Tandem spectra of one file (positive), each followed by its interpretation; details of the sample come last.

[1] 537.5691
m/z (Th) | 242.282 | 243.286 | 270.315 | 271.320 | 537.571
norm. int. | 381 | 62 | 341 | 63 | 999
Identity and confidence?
The ion is C35H73N2O+. Retention time: 12.1 min.

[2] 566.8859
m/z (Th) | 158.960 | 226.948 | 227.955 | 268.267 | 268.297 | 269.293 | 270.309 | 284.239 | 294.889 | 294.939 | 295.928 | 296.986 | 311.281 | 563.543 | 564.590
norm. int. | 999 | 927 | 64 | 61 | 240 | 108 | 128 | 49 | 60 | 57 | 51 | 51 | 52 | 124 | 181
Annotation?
Reads as salt cluster ion (C8O8F12Na5+). Retention time: 12.1 min.

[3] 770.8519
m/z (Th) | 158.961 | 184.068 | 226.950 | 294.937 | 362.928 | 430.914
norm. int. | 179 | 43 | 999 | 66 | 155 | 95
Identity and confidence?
Reads as salt cluster ion (C11H7O18F6Na10+). This scan alone may not settle the call. Retention time: 12.2 min.

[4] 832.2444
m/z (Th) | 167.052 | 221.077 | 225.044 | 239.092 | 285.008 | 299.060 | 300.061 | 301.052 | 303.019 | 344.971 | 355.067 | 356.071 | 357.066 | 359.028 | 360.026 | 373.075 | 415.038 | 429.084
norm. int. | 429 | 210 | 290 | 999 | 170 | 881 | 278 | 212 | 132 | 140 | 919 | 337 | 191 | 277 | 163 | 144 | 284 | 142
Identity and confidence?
Likely siloxane background ion. This scan alone may not settle the call. Retention time: 11.9 min.

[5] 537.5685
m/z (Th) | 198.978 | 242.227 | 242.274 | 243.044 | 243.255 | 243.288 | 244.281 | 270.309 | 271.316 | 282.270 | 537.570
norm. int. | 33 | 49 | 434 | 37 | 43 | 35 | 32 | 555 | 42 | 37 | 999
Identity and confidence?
The ion is C35H73N2O+. This scan alone may not settle the call. Retention time: 12.0 min.

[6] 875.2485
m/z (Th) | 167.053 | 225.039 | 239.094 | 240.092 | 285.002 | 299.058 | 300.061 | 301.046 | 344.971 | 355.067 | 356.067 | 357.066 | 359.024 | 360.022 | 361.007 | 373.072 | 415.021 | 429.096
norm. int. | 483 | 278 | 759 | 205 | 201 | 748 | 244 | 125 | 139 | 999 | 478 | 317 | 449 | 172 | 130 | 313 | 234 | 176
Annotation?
Likely siloxane background ion. Retention time: 12.0 min.

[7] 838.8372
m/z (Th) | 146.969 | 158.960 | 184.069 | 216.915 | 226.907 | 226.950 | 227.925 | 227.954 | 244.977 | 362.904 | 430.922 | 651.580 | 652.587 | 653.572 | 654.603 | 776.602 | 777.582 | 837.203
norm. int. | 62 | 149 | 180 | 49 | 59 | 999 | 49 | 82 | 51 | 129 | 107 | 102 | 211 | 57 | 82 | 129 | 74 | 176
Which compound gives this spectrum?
Reads as salt cluster ion (C12H8O20F6Na11+). This scan alone may not settle the call. Retention time: 12.3 min.

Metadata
Source given for the study: animalia
Mass spectrometer: maXis
Preparation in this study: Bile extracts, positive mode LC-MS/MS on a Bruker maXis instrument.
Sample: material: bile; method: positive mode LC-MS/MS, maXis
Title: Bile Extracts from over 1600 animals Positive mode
Tags: Bile Acids, Animals, Bile Salts
